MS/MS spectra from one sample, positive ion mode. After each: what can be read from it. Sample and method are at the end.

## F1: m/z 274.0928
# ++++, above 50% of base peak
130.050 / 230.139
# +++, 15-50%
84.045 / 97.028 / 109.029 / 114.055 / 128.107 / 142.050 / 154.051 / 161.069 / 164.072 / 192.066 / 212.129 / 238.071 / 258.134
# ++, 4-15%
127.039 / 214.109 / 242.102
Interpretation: The ion is C11H16NO7+. This scan alone may not settle the call. (p = 0.94). RT = 0.4 min.
Possible structures for C11H17NO8 [M+H-H2O]+ (probability): O=C(O)C1CCC(=O)N1CC1(O)OCC(O)C(O)C1O, p=7%; N-Fructosyl pyroglutamate, O=C(O)C1CCC(=O)N1CC1(O)OC(CO)C(O)C1O, p=6%; other, p=87%
Peak assignments: 238.071 C11H12NO5+ (2 H2O lost); 192.066 C10H10NO3+ (CH6O4 lost); 164.072 C9H10NO2+ (C2H6O5 lost); 154.051 C7H8NO3+ (C4H8O4 lost); 142.050 C6H8NO3+ (C5H8O4 lost); 130.050 C5H8NO3+ (C6H8O4 lost); 128.107 C7H14NO+ (C4H2O6 lost); 127.039 C6H7O3+ (C5H9NO4 lost); 114.055 C5H8NO2+ (C6H8O5 lost); 109.029 C6H5O2+ (C5H11NO5 lost); 97.028 C5H5O2+ (C6H11NO5 lost); 84.045 C4H6NO+ (C7H10O6 lost)

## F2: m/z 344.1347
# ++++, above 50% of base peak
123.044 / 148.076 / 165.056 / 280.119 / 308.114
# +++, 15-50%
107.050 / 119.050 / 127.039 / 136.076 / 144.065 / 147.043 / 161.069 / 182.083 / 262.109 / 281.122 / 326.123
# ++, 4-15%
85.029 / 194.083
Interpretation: [M+H]+ of C15H21NO8; probably N-Fructosyl tyrosine, O=C(O)C(Cc1ccc(O)cc1)NCC1(O)OC(CO)C(O)C1O or a near isomer. Class: Carboxylic acids and derivatives. (p = 0.80). RT = 0.4 min.
Possible structures for C15H21NO8 [M+H]+ (probability): N-(1-deoxy-fructopyranos-1-yl)-tyrosine betaine, O=C(O)C(Cc1ccc(O)cc1)NCC1(O)OCC(O)C(O)C1O, p=16%; N-Fructosyl tyrosine, O=C(O)C(Cc1ccc(O)cc1)NCC1(O)OC(CO)C(O)C1O, p=16%; O=C(O)C(Cc1ccc(O)cc1)NCC(=O)C(O)C(O)C(O)CO, p=4%; other, p=64%
Peak assignments: 326.123 C15H20NO7+ (H2O lost); 308.114 C15H18NO6+ (2 H2O lost); 280.119 C14H18NO5+ (CH2O2 + H2O lost); 262.109 C14H16NO4+ (CH6O4 lost); 182.083 C9H12NO3+ (C6H10O5 lost); 165.056 C9H9O3+ (C6H13NO5 lost); 148.076 C9H10NO+ (C6H12O7 lost); 147.043 C9H7O2+ (C6H15NO6 lost); 144.065 C6H10NO3+; 136.076 C8H10NO+; 127.039 C6H7O3+; 123.044 C7H7O2+; 119.050 C8H7O+; 107.050 C7H7O+; 85.029 C4H5O2+

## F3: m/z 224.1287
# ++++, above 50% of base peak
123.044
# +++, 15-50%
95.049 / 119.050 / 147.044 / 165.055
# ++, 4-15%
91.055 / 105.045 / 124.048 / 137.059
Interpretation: [M]+ of C12H18NO3, probably tyrosine betaine, C[N+](C)(C)C(Cc1ccc(O)cc1)C(=O)O. (p = 0.72). RT = 0.4 min.
Possible structures for C12H18NO3 [M]+ (probability): tyrosine betaine, C[N+](C)(C)C(Cc1ccc(O)cc1)C(=O)O, p=72%; other, p=28%
Peak assignments: 165.055 C9H9O3+ (piece *C(Cc1ccc(O)cc1)C(=O)O); 147.044 C9H7O2+ (C3H11NO lost); 123.044 C7H7O2+ (C5H11NO lost); 119.050 C8H7O+ (C4H11NO2 lost); 95.049 C6H7O+ (piece *c1ccc(O)cc1); 91.055 C7H7+ benzyl/tropylium

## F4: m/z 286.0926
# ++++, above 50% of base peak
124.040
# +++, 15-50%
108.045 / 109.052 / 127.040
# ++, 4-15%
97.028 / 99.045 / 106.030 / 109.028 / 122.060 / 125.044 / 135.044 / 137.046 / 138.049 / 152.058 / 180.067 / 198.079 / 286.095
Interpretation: C12H16NO7+; most likely C12H15NO7 as [M+H]+. No structure assigned. (p = 0.78). RT = 0.5 min.
Possible structures for C12H15NO7 [M+H]+ (probability): Buchananine, O=C(OCC1OC(O)C(O)C(O)C1O)c1cccnc1, p=13%; other, p=87%
Peak assignments: 286.095 C12H16NO7+ (precursor); 135.044 C8H7O2+ (C4H9NO5 lost); 127.040 C6H7O3+ (C6H9NO4 lost); 124.040 C6H6NO2+ (C6H10O5 lost); 122.060 C7H8NO+ (C5H8O6 lost); 109.052 C6H7NO+•; 109.028 C6H5O2+ (C6H11NO5 lost); 108.045 C6H6NO+ (C6H10O6 lost); 99.045 C5H7O2+ (C7H9NO5 lost); 97.028 C5H5O2+ (C7H11NO5 lost)

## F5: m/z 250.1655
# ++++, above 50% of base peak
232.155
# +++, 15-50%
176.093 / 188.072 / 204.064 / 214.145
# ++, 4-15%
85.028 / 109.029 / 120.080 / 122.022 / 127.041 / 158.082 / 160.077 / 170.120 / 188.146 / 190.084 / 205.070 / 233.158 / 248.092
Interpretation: C11H24NO5+; most likely C11H23NO5 as [M+H]+. No structure assigned. (p = 0.75). RT = 0.5 min.
Possible structures for C11H23NO5 [M+H]+ (probability): 3,4,5,6-tetrahydroxy-2-(pentylamino)hexanal, CCCCCNC(C=O)C(O)C(O)C(O)CO, p=7%; 1-butyl-2,6-bis(hydroxymethyl)piperidine-3,4,5-triol, CCCCN1C(CO)C(O)C(O)C(O)C1CO, p=5%; other, p=88%
Peak assignments: 232.155 C11H22NO4+ (H2O lost); 214.145 C11H20NO3+ (2 H2O lost); 120.080 C8H10N+ (C3H14O5 lost); 109.029 C6H5O2+ (C5H19NO3 lost); 85.028 C4H5O2+ (C7H19NO3 lost)

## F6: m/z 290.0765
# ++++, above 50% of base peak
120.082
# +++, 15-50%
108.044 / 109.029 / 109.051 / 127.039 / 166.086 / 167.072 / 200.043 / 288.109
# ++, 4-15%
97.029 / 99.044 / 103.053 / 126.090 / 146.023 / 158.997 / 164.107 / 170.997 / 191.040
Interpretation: Fragments with one fitting formula: 127.039 C6H7O3+, 120.082 C8H10N+, 109.051 C4H5N4+, 109.029 C6H5O2+, 108.044 C6H6NO+, 99.044 C5H7O2+, 97.029 C5H5O2+. Commonly read as 120.082 (phenylalanine immonium), though other structures fit. RT = 0.6 min

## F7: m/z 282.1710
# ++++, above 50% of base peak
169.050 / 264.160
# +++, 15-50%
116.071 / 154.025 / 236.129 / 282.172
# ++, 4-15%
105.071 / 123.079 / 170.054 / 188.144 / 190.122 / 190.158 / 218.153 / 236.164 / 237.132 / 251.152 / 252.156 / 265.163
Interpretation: C15H24NO4+; most likely C15H23NO4 as [M+H]+. No structure assigned. (p = 0.90). RT = 0.6 min.
Possible structures for C15H23NO4 [M+H]+ (probability): ethyl 4-[bis(2-hydroxypropyl)amino]benzoate, CCOC(=O)c1ccc(N(CC(C)O)CC(C)O)cc1, p=47%; other, p=53%
Peak assignments: 282.172 C15H24NO4+ (precursor); 264.160 C15H22NO3+ (H2O lost); 251.152 C14H21NO3+•; 236.129 C13H18NO3+ (C2H6O lost); 190.158 C13H20N+ (C2H4O4 lost); 188.144 C13H18N+ (C2H6O4 lost); 169.050 C8H9O4+ (C7H15N lost); 116.071 C5H10NO2+ (C10H14O2 lost); 105.071 C8H9+ (C7H15NO4 lost)

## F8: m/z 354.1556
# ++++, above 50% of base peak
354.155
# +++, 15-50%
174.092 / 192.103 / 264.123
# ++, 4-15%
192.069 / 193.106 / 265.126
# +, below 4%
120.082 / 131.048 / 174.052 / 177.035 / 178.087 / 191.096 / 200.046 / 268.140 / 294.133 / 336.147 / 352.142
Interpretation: C17H24NO7+; most likely C17H23NO7 as [M+H]+. No structure assigned. (p = 0.70). RT = 0.6 min.
Peak assignments: 354.155 C17H24NO7+ (precursor); 294.133 C15H20NO5+ (C2H4O2 lost); 264.123 C14H18NO4+ (C3H6O3 lost); 192.103 C11H14NO2+ (C6H10O5 lost); 178.087 C10H12NO2+ (C7H12O5 lost); 174.092 C11H12NO+ (C6H12O6 lost); 120.082 C8H10N+

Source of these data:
Source given for the study: food metagenome
MS platform: maXis
Sample: material: raw honey, wild; method: dilution 1x
Project: GFOP - subsets - Qemistree
